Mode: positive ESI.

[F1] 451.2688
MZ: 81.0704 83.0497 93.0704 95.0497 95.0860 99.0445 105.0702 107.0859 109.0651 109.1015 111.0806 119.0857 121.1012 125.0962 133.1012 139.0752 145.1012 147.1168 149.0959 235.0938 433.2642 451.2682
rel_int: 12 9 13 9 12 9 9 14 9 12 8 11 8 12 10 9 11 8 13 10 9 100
ion: [C6H9+] [C5H7O+] [C7H9+] [C6H7O+] [C7H11+] [C5H7O2+] [C8H9+] [C8H11+] [C7H9O+] [C8H13+] [C7H11O+] [C9H11+] [C9H13+] - [C10H13+] [C8H11O2+] [C11H13+] [C11H15+] [C10H13O+] - - [precursor]
Call: Best ion formula, uncertain: C25H39O7+. This scan alone may not settle the call. Observed at 233 s.

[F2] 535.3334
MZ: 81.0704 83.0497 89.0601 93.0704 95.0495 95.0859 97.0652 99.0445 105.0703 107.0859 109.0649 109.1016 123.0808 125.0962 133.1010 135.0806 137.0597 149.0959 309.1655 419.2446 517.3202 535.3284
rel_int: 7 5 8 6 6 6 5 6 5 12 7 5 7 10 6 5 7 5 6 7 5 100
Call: Candidate ion formulas, none certain: C24H47N4O9+, score 0.12. Small ions: 149.0959 C10H13O+, 133.1010 C10H13+, 109.1016 C8H13+, 109.0649 C7H9O+, 107.0859 C8H11+, 105.0703 C8H9+, 99.0445 C5H7O2+, 97.0652 C6H9O+, 95.0859 C7H11+, 95.0495 C6H7O+, 93.0704 C7H9+, 89.0601 C4H9O2+, 83.0497 C5H7O+, 81.0704 C6H9+. Observed at 233 s.

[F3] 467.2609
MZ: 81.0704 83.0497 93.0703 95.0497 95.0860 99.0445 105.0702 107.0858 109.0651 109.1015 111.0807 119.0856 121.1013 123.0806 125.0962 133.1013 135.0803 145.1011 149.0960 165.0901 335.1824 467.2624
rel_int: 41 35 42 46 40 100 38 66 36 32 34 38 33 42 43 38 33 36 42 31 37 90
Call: Candidate ion formulas, none certain: C29H39O3S+, score 0.24; C23H40NaO8+, score 0.09. Small ions: 149.0960 C10H13O+, 145.1011 C11H13+, 133.1013 C10H13+, 121.1013 C9H13+, 119.0856 C9H11+, 111.0807 C7H11O+, 109.1015 C8H13+, 109.0651 C7H9O+, 107.0858 C8H11+, 105.0702 C8H9+, 99.0445 C5H7O2+, 95.0860 C7H11+, 95.0497 C6H7O+, 93.0703 C7H9+, 83.0497 C5H7O+, 81.0704 C6H9+. Observed at 234 s.

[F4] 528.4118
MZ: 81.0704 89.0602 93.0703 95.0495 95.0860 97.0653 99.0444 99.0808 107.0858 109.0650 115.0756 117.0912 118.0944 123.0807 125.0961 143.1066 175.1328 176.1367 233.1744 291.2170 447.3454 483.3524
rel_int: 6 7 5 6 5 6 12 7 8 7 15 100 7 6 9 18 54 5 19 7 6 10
ion: [C6H9+] [C4H9O2+] [C7H9+] [C6H7O+] [C7H11+] [C6H9O+] [C5H7O2+] [C6H11O+] [C8H11+] [C7H9O+] [C6H11O2+] [C6H13O2+] - - - [C8H15O2+] [C9H19O3+] - [C12H25O4+] - - [C24H51O9+]
Call: Ion C26H58NO9+, likely [M+NH4]+ of C26H54O9; structure open. This scan alone may not settle the call. Observed at 234 s.
Ranked candidates for C26H54O9 [M+NH4]+: CCOCC(C)OCC(C)OCC(C)OCC(C)OCC(C)OCC(C)OCC(C)OCC(C)O (0.17); CCOC(C)COC(C)COC(C)COC(C)COC(C)COC(C)COC(C)COC(C)CO (0.10); other (0.73)

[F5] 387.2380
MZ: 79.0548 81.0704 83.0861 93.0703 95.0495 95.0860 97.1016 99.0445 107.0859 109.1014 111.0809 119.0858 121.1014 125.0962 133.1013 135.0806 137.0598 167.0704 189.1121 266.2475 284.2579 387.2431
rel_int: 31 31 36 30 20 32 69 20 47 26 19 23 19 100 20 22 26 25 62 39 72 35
ion: [C6H7+] [C6H9+] [C6H11+] [C7H9+] [C6H7O+] [C7H11+] [C7H13+] [C5H7O2+] [C8H11+] [C8H13+] [C7H11O+] [C9H11+] [C9H13+] - [C10H13+] - [C8H9O2+] [C9H11O3+] [C9H17O4+] - - -
Call: Best ion formula, uncertain: C20H35O7+. This scan alone may not settle the call. Observed at 235 s.

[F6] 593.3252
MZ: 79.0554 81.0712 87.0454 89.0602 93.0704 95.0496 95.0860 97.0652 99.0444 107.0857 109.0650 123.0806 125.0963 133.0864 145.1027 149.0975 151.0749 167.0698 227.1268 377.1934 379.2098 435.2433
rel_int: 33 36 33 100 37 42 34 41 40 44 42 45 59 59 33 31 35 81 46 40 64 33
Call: Small ions: 133.0864 C6H13O3+, 109.0650 C7H9O+, 107.0857 C8H11+, 99.0444 C5H7O2+, 97.0652 C6H9O+, 95.0860 C7H11+, 95.0496 C6H7O+, 93.0704 C7H9+, 89.0602 C4H9O2+. Observed at 235 s.

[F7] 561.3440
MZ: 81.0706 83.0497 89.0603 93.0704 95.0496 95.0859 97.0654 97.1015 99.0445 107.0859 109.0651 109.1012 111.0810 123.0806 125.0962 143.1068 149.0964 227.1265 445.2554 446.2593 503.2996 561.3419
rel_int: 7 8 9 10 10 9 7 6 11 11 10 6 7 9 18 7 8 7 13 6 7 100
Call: Small ions: 149.0964 C10H13O+, 143.1068 C8H15O2+, 111.0810 C7H11O+, 109.1012 C8H13+, 109.0651 C7H9O+, 107.0859 C8H11+, 99.0445 C5H7O2+, 97.1015 C7H13+, 97.0654 C6H9O+, 95.0859 C7H11+, 95.0496 C6H7O+, 93.0704 C7H9+, 89.0603 C4H9O2+, 83.0497 C5H7O+. Observed at 237 s.

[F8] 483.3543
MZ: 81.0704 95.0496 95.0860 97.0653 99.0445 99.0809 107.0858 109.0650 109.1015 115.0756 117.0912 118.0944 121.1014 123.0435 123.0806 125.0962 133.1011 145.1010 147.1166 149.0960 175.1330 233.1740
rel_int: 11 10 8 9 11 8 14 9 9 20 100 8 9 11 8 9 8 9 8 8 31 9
ion: [C6H9+] [C6H7O+] [C7H11+] [C6H9O+] [C5H7O2+] [C6H11O+] [C8H11+] [C7H9O+] [C8H13+] [C6H11O2+] [C6H13O2+] - [C9H13+] [C7H7O2+] - - [C10H13+] [C11H13+] [C11H15+] [C10H13O+] [C9H19O3+] -
Call: Likely PPG (8), CC(O)COC(C)COC(C)COC(C)COC(C)COC(C)COC(C)COC(C)CO or a close isomer (C24H50O9, [M+H]+). Likely class: Organooxygen compounds. Observed at 240 s.
Ranked candidates for C24H50O9 [M+H]+: PPG (8), CC(O)COC(C)COC(C)COC(C)COC(C)COC(C)COC(C)COC(C)CO (0.31); CC(O)COC(C)COC(C)COC(C)COCC(C)OCC(C)OCC(C)OCC(C)O (0.06); other (0.63)

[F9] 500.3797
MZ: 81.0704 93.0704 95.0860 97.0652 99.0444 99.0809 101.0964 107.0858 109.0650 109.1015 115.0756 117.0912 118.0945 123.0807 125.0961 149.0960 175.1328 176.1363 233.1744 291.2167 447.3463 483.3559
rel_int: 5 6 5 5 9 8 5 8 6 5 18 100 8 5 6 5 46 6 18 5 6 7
ion: [C6H9+] [C7H9+] [C7H11+] [C6H9O+] [C5H7O2+] [C6H11O+] [C6H13O+] [C8H11+] [C7H9O+] [C8H13+] [C6H11O2+] [C6H13O2+] - - - [C10H13O+] [C9H19O3+] - [C12H25O4+] - - -
Call: [M+NH4]+ of C24H50O9, probably PPG (8), CC(O)COC(C)COC(C)COC(C)COC(C)COC(C)COC(C)COC(C)CO. Likely class: Organooxygen compounds. Observed at 240 s.
Ranked candidates for C24H50O9 [M+NH4]+: PPG (8), CC(O)COC(C)COC(C)COC(C)COC(C)COC(C)COC(C)COC(C)CO (0.72); OCCCOCCCOCCCOCCCOCCCOCCCOCCCOCCCO (0.05); CC(O)COC(C)COC(C)COC(C)COCC(C)OCC(C)OCC(C)OCC(C)O (0.04); other (0.19)

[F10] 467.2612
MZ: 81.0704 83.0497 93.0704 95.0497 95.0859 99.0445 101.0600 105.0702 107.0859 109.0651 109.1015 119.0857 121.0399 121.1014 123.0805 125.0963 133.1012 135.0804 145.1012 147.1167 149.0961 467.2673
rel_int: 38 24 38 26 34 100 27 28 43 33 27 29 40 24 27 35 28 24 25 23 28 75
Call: Small ions: 149.0961 C10H13O+, 147.1167 C11H15+, 145.1012 C11H13+, 133.1012 C10H13+, 121.1014 C9H13+, 119.0857 C9H11+, 109.1015 C8H13+, 109.0651 C7H9O+, 107.0859 C8H11+, 105.0702 C8H9+, 101.0600 C5H9O2+, 99.0445 C5H7O2+, 95.0859 C7H11+, 95.0497 C6H7O+, 93.0704 C7H9+, 83.0497 C5H7O+, 81.0704 C6H9+. Observed at 241 s.

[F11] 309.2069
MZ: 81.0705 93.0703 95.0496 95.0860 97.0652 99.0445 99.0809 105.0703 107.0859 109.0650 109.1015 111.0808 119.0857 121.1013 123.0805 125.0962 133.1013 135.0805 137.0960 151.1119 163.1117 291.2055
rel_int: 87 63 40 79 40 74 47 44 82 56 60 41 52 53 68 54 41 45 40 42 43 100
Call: Small ions: 163.1117 C11H15O+, 151.1119 C10H15O+, 137.0960 C9H13O+, 133.1013 C10H13+, 121.1013 C9H13+, 119.0857 C9H11+, 111.0808 C7H11O+, 109.1015 C8H13+, 109.0650 C7H9O+, 107.0859 C8H11+, 105.0703 C8H9+, 99.0809 C6H11O+, 99.0445 C5H7O2+, 97.0652 C6H9O+, 95.0860 C7H11+, 95.0496 C6H7O+, 93.0703 C7H9+, 81.0705 C6H9+. Observed at 242 s.

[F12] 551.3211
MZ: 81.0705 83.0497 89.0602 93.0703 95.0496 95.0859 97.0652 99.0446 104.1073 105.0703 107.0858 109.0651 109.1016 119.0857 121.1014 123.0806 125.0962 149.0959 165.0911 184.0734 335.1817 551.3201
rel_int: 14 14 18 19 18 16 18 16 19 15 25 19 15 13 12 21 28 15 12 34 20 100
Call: Small ions: 149.0959 C10H13O+, 121.1014 C9H13+, 119.0857 C9H11+, 109.1016 C8H13+, 109.0651 C7H9O+, 107.0858 C8H11+, 105.0703 C8H9+, 104.1073 C5H14NO+, 99.0446 C5H7O2+, 97.0652 C6H9O+, 95.0859 C7H11+, 95.0496 C6H7O+, 93.0703 C7H9+, 89.0602 C4H9O2+, 83.0497 C5H7O+, 81.0705 C6H9+. Observed at 242 s.

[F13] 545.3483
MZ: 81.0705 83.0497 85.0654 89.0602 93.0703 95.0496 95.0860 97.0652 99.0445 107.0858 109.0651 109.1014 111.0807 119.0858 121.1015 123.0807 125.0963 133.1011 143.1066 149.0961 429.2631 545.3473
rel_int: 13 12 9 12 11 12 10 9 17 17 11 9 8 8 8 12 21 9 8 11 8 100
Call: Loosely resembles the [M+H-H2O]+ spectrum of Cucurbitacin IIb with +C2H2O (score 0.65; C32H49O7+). Candidate ion formulas, none certain: C32H49O7+, score 0.23. Small ions: 149.0961 C10H13O+, 143.1066 C8H15O2+, 133.1011 C10H13+, 121.1015 C9H13+, 119.0858 C9H11+, 111.0807 C7H11O+, 109.1014 C8H13+, 109.0651 C7H9O+, 107.0858 C8H11+, 99.0445 C5H7O2+, 97.0652 C6H9O+, 95.0860 C7H11+, 95.0496 C6H7O+, 93.0703 C7H9+, 89.0602 C4H9O2+, 85.0654 C5H9O+, 83.0497 C5H7O+, 81.0705 C6H9+. Observed at 243 s.

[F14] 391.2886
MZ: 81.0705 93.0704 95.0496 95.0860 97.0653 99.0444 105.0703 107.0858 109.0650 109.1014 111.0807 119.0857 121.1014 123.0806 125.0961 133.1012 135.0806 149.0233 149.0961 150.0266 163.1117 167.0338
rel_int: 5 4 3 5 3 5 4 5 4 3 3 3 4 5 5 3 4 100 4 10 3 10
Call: Small ions: 107.0858 C8H11+, 99.0444 C5H7O2+. Observed at 243 s.

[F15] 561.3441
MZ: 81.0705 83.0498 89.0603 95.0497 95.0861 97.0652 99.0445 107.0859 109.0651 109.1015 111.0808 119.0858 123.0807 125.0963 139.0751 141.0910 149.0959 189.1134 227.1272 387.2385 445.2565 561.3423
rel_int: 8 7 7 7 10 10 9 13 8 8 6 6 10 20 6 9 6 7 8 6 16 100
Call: Small ions: 149.0959 C10H13O+, 141.0910 C8H13O2+, 119.0858 C9H11+, 111.0808 C7H11O+, 109.1015 C8H13+, 109.0651 C7H9O+, 107.0859 C8H11+, 99.0445 C5H7O2+, 97.0652 C6H9O+, 95.0861 C7H11+, 95.0497 C6H7O+, 89.0603 C4H9O2+, 83.0498 C5H7O+, 81.0705 C6H9+. Observed at 243 s.

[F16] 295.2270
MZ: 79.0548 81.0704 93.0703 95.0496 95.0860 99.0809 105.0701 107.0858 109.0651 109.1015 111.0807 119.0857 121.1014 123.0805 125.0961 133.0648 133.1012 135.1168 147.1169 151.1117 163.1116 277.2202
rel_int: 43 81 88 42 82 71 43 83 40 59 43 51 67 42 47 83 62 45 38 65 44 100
ion: [C6H7+] [C6H9+] [C7H9+] [C6H7O+] [C7H11+] [C6H11O+] [C8H9+] [C8H11+] [C7H9O+] [C8H13+] [C7H11O+] [C9H11+] [C9H13+] - - [C9H9O+] [C10H13+] [C10H15+] [C11H15+] [C10H15O+] [C11H15O+] -
Call: Ion C18H31O3+, likely [M+H]+ of C18H30O3; structure open. Observed at 243 s.

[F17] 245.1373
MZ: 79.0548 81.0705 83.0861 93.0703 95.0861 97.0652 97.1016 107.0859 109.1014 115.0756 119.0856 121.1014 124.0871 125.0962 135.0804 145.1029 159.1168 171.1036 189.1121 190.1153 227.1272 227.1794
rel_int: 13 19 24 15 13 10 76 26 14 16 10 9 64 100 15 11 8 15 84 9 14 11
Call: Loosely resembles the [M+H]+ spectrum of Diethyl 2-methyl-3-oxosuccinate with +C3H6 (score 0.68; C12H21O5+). Candidate ion formulas, none certain: C12H21O5+, score 0.83. The first would be C12H20O5 as [M+H]+. Under C12H21O5+: fragments: 227.1272 C12H19O4+, 189.1121 C9H17O4+, 121.1014 C9H13+, 119.0856 C9H11+, 115.0756 C6H11O2+, 109.1014 C8H13+, 107.0859 C8H11+, 97.1016 C7H13+, 97.0652 C6H9O+, 95.0861 C7H11+, 93.0703 C7H9+, 83.0861 C6H11+, 81.0705 C6H9+, 79.0548 C6H7+. Mass differences fit H2O to 227.1272, C6H10O5 to 83.0861. Observed at 244 s.

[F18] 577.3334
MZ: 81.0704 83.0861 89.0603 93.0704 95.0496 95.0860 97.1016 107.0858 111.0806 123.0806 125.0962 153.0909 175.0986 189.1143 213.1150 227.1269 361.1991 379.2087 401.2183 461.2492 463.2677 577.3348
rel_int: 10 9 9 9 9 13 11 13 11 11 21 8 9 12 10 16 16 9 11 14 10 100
ion: [C6H9+] [C6H11+] [C4H9O2+] [C7H9+] [C6H7O+] [C7H11+] [C7H13+] [C8H11+] [C7H11O+] - - [C9H13O2+] - - - - [C19H30NaO5+] [C19H32NaO6+] [C20H33O8+] - [C24H40NaO7+] [precursor]
Call: Best ion formula, uncertain: C30H50NaO9+. Observed at 244 s.

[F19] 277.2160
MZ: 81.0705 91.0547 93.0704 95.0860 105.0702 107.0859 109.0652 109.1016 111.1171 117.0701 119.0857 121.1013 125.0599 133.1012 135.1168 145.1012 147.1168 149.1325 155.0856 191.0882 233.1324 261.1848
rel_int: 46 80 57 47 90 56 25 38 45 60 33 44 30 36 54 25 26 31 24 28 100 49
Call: Small ions: 149.1325 C11H17+, 147.1168 C11H15+, 145.1012 C11H13+, 135.1168 C10H15+, 133.1012 C10H13+, 125.0599 C7H9O2+, 121.1013 C9H13+, 119.0857 C9H11+, 117.0701 C9H9+, 111.1171 C8H15+, 109.1016 C8H13+, 109.0652 C7H9O+, 107.0859 C8H11+, 105.0702 C8H9+, 95.0860 C7H11+, 93.0704 C7H9+, 91.0547 C7H7+, 81.0705 C6H9+. Observed at 244 s.

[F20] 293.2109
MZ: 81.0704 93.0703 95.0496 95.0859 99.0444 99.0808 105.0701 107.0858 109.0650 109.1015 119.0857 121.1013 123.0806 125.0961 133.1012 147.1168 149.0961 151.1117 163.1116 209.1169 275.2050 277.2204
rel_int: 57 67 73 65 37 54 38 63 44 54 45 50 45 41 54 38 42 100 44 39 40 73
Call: Small ions: 163.1116 C11H15O+, 151.1117 C10H15O+, 149.0961 C10H13O+, 147.1168 C11H15+, 133.1012 C10H13+, 121.1013 C9H13+, 119.0857 C9H11+, 109.1015 C8H13+, 109.0650 C7H9O+, 107.0858 C8H11+, 105.0701 C8H9+, 99.0808 C6H11O+, 99.0444 C5H7O2+, 95.0859 C7H11+, 95.0496 C6H7O+, 93.0703 C7H9+, 81.0704 C6H9+. Observed at 246 s.

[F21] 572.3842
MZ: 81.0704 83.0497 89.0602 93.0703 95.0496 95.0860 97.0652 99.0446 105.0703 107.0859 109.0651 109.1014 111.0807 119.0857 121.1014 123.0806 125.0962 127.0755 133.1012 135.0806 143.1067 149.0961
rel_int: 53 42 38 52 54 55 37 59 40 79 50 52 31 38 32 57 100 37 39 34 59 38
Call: Small ions: 149.0961 C10H13O+, 143.1067 C8H15O2+, 133.1012 C10H13+, 127.0755 C7H11O2+, 121.1014 C9H13+, 119.0857 C9H11+, 111.0807 C7H11O+, 109.1014 C8H13+, 109.0651 C7H9O+, 107.0859 C8H11+, 105.0703 C8H9+, 99.0446 C5H7O2+, 97.0652 C6H9O+, 95.0860 C7H11+, 95.0496 C6H7O+, 93.0703 C7H9+, 89.0602 C4H9O2+, 83.0497 C5H7O+, 81.0704 C6H9+. Observed at 246 s.

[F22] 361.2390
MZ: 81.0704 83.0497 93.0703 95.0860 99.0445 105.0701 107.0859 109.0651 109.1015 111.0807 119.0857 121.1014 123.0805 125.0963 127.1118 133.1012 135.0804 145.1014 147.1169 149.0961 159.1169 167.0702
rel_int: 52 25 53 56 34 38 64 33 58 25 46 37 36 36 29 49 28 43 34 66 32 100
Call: Candidate ion formulas, none certain: C19H37O4S+, score 0.17. Small ions: 159.1169 C12H15+, 149.0961 C10H13O+, 147.1169 C11H15+, 145.1014 C11H13+, 133.1012 C10H13+, 127.1118 C8H15O+, 121.1014 C9H13+, 119.0857 C9H11+, 111.0807 C7H11O+, 109.1015 C8H13+, 109.0651 C7H9O+, 107.0859 C8H11+, 105.0701 C8H9+, 99.0445 C5H7O2+, 95.0860 C7H11+, 93.0703 C7H9+, 83.0497 C5H7O+, 81.0704 C6H9+. Observed at 247 s.

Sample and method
Source given for the study: environmental samples
Acquired on: Q Exactive
Study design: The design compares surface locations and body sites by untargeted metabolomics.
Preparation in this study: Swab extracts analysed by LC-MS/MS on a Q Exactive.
This injection: material: car surface swab
Dataset: MS Human habitat Group 3
